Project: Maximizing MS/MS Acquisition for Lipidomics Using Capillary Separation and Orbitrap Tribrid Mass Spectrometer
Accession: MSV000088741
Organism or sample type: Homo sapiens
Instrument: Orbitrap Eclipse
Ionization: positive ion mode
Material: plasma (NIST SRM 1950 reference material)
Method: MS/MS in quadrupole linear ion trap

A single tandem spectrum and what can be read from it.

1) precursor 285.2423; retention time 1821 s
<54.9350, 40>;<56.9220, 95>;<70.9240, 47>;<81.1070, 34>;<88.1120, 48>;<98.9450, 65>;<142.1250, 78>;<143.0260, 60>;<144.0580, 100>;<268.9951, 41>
Not annotated.
